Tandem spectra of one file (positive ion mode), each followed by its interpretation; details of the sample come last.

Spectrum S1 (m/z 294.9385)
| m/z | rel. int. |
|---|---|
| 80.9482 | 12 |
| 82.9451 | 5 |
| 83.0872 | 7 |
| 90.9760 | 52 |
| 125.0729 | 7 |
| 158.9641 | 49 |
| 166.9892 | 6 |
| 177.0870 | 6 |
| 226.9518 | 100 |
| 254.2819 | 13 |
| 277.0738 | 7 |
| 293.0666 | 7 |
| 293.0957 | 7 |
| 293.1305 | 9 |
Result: Reads as inorganic or metal-containing ion. Eluted at 14.0 min.

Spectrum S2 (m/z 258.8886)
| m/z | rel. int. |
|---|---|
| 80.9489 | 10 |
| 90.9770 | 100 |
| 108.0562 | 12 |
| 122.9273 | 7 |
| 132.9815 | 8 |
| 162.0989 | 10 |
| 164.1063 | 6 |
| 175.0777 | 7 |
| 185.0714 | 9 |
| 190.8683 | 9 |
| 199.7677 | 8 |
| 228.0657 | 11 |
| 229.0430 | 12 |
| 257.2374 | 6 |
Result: Reads as salt cluster ion (CH5O4Cl2Na3K+). A better scan would help confirm this. Eluted at 14.0 min.

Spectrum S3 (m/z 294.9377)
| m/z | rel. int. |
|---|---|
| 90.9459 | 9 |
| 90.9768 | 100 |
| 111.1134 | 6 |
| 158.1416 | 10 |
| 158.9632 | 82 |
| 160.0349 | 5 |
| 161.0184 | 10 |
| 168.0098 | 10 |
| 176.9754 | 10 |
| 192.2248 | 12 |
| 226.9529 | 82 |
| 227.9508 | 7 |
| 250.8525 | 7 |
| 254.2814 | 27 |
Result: Reads as inorganic or metal-containing ion. Eluted at 14.0 min.

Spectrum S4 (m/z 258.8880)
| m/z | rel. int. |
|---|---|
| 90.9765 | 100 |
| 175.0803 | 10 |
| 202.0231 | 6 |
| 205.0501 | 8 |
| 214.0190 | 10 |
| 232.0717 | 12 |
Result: Reads as salt cluster ion (CH5O4Cl2Na3K+). A better scan would help confirm this. Eluted at 14.0 min.

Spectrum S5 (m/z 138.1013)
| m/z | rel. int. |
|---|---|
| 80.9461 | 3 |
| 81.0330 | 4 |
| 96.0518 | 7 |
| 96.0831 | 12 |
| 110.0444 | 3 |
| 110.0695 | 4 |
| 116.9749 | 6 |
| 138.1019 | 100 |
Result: Ion formula probably C7H12N3+. A better scan would help confirm this. Eluted at 14.0 min.

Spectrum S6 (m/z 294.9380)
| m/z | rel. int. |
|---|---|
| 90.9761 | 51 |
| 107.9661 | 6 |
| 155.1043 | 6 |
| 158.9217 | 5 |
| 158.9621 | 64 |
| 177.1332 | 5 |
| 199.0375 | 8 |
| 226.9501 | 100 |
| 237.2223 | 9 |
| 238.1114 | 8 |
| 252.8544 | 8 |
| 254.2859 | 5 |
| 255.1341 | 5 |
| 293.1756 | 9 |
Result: Reads as inorganic or metal-containing ion. Eluted at 14.0 min.

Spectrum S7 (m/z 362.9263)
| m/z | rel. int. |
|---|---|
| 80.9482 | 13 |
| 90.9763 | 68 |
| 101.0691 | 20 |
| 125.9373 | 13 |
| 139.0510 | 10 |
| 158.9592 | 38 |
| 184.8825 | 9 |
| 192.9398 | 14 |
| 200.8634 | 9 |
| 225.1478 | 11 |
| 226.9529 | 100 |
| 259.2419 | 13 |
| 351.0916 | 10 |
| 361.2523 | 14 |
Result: Reads as inorganic or metal-containing ion. A better scan would help confirm this. Eluted at 14.0 min.

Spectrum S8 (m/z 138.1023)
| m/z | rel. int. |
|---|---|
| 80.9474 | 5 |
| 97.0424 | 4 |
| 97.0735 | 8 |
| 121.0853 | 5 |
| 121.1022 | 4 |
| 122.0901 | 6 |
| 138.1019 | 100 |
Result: Ion formula probably C7H12N3+. Eluted at 14.0 min.

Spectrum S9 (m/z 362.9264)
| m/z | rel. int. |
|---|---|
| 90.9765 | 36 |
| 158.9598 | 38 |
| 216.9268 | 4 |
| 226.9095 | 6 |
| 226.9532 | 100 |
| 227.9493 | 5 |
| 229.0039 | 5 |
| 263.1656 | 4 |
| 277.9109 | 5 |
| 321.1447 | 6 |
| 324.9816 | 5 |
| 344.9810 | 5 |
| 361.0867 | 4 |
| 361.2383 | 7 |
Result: Reads as inorganic or metal-containing ion. Eluted at 14.1 min.

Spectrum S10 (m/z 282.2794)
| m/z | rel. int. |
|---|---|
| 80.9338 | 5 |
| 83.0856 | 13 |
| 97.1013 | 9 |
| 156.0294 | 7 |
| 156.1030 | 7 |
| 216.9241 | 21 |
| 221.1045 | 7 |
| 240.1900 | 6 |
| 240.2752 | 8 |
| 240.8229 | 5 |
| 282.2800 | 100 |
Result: Ion formula C18H36NO+; adduct and structure open. Eluted at 14.1 min.

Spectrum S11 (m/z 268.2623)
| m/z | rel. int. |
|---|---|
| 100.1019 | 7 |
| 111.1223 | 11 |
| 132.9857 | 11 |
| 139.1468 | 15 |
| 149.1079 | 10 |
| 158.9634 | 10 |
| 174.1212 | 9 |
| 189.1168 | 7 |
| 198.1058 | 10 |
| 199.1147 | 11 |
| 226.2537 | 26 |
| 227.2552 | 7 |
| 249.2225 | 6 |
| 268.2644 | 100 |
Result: Ion formula probably C17H34NO+. A better scan would help confirm this. Eluted at 14.1 min.

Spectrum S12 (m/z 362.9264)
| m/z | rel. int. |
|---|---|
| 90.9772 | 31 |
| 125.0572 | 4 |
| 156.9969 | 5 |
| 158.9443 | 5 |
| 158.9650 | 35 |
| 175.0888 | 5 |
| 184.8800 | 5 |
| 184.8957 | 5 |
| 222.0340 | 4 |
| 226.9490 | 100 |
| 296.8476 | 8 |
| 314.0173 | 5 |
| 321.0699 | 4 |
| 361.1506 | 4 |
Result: Reads as inorganic or metal-containing ion. Eluted at 14.1 min.

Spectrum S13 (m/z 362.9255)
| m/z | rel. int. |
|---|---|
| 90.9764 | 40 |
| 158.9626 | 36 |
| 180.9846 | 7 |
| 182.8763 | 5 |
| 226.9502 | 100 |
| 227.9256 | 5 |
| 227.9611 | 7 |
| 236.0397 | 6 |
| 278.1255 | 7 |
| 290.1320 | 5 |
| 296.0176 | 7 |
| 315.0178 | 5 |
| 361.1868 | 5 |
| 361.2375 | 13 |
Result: Reads as inorganic or metal-containing ion. Eluted at 14.1 min.

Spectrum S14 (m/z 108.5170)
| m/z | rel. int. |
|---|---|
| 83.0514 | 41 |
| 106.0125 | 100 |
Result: Reads as inorganic or metal-containing ion. A better scan would help confirm this. Eluted at 14.1 min.

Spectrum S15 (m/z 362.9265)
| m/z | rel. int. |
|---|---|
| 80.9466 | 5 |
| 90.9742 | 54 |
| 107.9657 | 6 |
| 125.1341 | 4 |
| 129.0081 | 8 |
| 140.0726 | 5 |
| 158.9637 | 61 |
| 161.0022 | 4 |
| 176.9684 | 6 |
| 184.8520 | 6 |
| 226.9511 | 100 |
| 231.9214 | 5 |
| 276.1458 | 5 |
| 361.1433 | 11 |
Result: Reads as inorganic or metal-containing ion. Eluted at 14.1 min.

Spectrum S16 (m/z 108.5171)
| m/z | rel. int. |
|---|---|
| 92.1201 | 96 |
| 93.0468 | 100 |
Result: Reads as inorganic or metal-containing ion. A better scan would help confirm this. Eluted at 14.1 min.

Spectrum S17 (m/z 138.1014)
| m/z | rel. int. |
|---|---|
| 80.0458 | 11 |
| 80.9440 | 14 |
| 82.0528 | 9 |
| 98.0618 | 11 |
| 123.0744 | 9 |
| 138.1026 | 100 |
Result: Ion formula probably C7H12N3+. A better scan would help confirm this. Eluted at 14.1 min.

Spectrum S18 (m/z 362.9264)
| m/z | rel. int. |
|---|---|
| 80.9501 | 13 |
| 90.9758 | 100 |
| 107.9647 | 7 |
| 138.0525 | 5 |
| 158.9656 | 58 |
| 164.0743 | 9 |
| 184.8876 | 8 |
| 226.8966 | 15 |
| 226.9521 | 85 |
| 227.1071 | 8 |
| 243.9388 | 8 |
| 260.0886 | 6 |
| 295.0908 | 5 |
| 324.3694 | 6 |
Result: Reads as inorganic or metal-containing ion. Eluted at 14.1 min.

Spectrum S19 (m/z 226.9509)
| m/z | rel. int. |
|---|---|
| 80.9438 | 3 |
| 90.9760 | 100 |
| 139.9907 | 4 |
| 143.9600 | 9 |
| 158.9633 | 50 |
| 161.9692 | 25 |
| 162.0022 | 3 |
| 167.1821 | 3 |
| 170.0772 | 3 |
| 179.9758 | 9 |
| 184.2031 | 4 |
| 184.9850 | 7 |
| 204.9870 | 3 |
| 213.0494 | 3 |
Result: Reads as inorganic or metal-containing ion. Eluted at 14.2 min.

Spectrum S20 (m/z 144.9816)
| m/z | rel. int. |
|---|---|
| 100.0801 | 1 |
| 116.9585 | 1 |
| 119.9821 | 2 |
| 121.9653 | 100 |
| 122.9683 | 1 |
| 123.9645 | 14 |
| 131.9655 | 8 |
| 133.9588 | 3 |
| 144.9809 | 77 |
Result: Reads as inorganic or metal-containing ion. Eluted at 14.2 min.

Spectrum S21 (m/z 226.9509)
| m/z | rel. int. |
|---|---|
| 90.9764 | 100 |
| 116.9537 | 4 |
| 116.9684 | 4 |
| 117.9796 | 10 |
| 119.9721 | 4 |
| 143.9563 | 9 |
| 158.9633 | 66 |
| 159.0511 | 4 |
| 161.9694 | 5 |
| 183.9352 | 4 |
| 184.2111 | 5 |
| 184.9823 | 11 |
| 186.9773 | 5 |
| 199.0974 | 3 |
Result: Reads as salt cluster ion (C3HO4F3Na3+). A better scan would help confirm this. Eluted at 14.2 min.

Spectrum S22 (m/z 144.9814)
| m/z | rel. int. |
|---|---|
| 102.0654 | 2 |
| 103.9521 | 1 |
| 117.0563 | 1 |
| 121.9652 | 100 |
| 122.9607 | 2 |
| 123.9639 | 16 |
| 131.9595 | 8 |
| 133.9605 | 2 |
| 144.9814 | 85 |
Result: Reads as inorganic or metal-containing ion. Eluted at 14.2 min.

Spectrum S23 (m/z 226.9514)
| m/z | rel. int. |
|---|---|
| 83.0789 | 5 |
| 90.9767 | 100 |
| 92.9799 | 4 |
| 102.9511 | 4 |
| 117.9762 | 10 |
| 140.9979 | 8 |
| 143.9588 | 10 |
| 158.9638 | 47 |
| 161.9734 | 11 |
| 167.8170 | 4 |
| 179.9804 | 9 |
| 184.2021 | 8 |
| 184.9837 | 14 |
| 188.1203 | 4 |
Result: Reads as inorganic or metal-containing ion. Eluted at 14.2 min.

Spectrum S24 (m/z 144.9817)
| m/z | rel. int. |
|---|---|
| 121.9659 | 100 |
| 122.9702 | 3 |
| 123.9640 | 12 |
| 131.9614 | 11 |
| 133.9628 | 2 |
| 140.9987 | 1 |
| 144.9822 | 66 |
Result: Reads as inorganic or metal-containing ion. Eluted at 14.2 min.

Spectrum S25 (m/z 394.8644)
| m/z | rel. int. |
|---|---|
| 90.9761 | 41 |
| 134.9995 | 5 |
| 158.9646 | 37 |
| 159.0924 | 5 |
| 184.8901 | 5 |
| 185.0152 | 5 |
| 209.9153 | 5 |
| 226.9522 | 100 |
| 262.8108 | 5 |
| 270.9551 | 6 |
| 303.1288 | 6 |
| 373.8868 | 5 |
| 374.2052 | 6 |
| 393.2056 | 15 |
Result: Reads as inorganic or metal-containing ion. Eluted at 14.2 min.

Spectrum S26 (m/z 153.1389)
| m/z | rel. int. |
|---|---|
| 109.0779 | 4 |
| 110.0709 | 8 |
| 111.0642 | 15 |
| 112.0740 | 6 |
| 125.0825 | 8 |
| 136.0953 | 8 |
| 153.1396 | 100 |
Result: Ion formula probably C9H17N2+. A better scan would help confirm this. Eluted at 14.2 min.

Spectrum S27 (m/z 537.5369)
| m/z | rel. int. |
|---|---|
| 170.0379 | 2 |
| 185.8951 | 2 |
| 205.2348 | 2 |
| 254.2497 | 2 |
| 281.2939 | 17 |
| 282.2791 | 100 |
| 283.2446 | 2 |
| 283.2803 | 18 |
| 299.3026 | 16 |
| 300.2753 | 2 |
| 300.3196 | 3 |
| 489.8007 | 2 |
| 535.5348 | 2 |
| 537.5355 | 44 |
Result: Tentatively N-[2-(hexadecanoylamino)ethyl]hexadecanamide, CCCCCCCCCCCCCCCC(=O)NCCNC(=O)CCCCCCCCCCCCCCC or a related isomer (C34H68N2O2, [M+H]+). Likely class: Fatty Acyls. Eluted at 14.2 min.
Annotated peaks: 537.5355: C34H69N2O2+ precursor; 299.3026: C18H39N2O+; 282.2791: C18H36NO+; 281.2939: C18H37N2+
Possible structures for C34H68N2O2 [M+H]+ (probability): N-[2-(hexadecanoylamino)ethyl]hexadecanamide, CCCCCCCCCCCCCCCC(=O)NCCNC(=O)CCCCCCCCCCCCCCC 65%; none of these 35%

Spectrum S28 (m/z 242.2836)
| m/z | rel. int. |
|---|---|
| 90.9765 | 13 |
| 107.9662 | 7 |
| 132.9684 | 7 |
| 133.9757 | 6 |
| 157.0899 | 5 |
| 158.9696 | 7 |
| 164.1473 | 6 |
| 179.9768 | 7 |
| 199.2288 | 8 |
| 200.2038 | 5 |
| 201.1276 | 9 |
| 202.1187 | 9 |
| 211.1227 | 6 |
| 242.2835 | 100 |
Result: Ion formula probably C16H36N+. Eluted at 14.2 min.

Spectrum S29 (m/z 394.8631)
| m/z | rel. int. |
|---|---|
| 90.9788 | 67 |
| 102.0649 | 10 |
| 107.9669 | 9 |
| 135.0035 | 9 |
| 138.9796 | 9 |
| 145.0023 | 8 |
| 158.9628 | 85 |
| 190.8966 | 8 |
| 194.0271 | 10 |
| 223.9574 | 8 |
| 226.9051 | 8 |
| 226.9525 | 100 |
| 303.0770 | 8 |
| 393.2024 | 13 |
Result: Reads as inorganic or metal-containing ion. Eluted at 14.2 min.

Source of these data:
Source: Citrus sinensis
Acquired on: maXis 4G
Preparation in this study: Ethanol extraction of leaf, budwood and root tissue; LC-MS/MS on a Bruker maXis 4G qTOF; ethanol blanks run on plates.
Setting: orchard grove
Material: Leaf
Genotype: rootstock Sour Orange
Disease rating: 3.5
Strain: Parson Brown scion
Health: Sick
Extract: ethanol
Project: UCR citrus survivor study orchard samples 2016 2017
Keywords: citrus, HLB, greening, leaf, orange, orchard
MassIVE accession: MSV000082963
